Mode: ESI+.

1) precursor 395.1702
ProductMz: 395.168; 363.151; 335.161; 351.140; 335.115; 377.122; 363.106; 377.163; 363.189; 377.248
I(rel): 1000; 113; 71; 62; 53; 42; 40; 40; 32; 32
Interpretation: Ion formula C20H27O8+; adduct and structure open. This scan alone may not settle the call. Observed at 298 s.

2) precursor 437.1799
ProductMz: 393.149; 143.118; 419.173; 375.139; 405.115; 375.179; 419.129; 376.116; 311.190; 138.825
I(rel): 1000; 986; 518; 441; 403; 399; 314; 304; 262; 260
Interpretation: Ion formula probably C22H29O9+. This scan alone may not settle the call. Observed at 307 s.

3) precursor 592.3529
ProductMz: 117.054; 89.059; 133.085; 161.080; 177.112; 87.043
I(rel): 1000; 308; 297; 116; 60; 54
ion: C5H9O3+; C4H9O2+ (*CCOCCO); C6H13O3+ (*CCOCCOCCO); C7H13O4+; C8H17O4+ (*CCOCCOCCOCCO); C4H7O2+
Interpretation: Likely COC(=O)COCCOCCOCCOCCOCCOCCOCCOCCOCCOCCOCCO (C25H50O14, [M+NH4]+). Likely class: Carboxylic acids and derivatives. Observed at 277 s.
Ranked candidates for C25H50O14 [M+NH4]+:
  COC(=O)COCCOCCOCCOCCOCCOCCOCCOCCOCCOCCOCCO: 0.74
  other: 0.26

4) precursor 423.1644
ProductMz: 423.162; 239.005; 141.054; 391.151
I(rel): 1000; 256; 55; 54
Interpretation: Ion formula probably C21H27O9+. This scan alone may not settle the call. Observed at 309 s.

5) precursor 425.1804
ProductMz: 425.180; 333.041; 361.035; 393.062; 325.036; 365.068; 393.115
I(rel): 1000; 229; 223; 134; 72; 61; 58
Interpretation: Ion formula probably C21H29O9+. Another ion of the same compound would help confirm this. Observed at 336 s.

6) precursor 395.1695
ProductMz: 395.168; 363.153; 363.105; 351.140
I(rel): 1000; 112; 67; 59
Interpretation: Ion formula C20H27O8+; adduct and structure open. This scan alone may not settle the call. Observed at 311 s.

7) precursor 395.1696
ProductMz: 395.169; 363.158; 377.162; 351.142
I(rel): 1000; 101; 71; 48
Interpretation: Ion formula C20H27O8+; adduct and structure open. This scan alone may not settle the call. Observed at 322 s.

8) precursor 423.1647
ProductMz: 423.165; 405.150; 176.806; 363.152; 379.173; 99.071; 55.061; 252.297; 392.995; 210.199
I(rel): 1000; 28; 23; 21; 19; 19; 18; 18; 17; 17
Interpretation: Ion formula C21H27O9+; adduct and structure open. This scan alone may not settle the call. Observed at 300 s.

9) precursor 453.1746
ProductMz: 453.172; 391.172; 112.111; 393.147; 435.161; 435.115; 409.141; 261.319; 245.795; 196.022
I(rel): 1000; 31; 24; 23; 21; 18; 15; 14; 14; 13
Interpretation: Ion formula probably C22H29O10+. This scan alone may not settle the call. Observed at 324 s.

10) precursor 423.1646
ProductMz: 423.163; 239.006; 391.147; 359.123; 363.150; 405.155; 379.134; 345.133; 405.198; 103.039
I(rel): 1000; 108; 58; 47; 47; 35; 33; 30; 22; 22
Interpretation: Ion formula probably C21H27O9+. This scan alone may not settle the call. Observed at 307 s.

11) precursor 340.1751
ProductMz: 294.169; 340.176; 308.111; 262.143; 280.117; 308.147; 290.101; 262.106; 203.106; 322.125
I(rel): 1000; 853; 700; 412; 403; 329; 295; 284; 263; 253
ion: C16H24NO4+ (CH2O2 lost); precursor; -; C15H20NO3+ (C2H6O3 lost); C14H18NO5+ (C3H8O lost); C16H22NO5+ (CH4O lost); -; C14H16NO4+ (C3H10O2 lost); C13H15O2+ (C4H11NO4 lost); -
Interpretation: Ion C17H26NO6+, likely [M+H]+ of C17H25NO6; structure open. Observed at 272 s.

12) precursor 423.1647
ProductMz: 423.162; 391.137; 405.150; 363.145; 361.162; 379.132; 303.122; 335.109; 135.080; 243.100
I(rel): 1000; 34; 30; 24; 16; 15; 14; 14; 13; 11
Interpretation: Ion formula C21H27O9+; adduct and structure open. This scan alone may not settle the call. Observed at 326 s.

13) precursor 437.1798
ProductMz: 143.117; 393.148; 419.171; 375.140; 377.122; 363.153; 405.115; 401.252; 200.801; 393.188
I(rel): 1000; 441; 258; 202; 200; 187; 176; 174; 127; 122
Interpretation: Neutral losses: CO2 to 393.188. Low-mass fragments fit 143.117 C7H15N2O+. Formula: undetermined. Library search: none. Observed at 323 s.

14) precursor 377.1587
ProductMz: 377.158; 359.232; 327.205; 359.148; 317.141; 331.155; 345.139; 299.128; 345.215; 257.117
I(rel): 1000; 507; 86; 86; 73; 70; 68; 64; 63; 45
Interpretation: Ion C20H25O7+, likely [M+H]+ of C20H24O7; structure open. Observed at 334 s.

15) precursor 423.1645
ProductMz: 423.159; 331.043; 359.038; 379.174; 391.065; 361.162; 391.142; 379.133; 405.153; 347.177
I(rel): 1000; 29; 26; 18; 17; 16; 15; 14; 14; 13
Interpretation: Neutral losses: H2O to 405.153, CO2 to 379.174. Formula: undetermined. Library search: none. Observed at 338 s.

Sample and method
Source given for the study: environmental samples
Mass spectrometer: LTQ Orbitrap Elite
Study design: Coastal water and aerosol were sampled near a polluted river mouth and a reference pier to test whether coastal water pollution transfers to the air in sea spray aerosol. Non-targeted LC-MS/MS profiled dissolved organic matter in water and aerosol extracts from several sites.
Material: seawater or river water
Latitude and longitude as deposited: 32.54 N, 117.13 W
Method: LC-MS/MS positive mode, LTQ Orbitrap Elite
Site: Border Field
Extract: PPL solid-phase extraction
Setting: surf zone
Data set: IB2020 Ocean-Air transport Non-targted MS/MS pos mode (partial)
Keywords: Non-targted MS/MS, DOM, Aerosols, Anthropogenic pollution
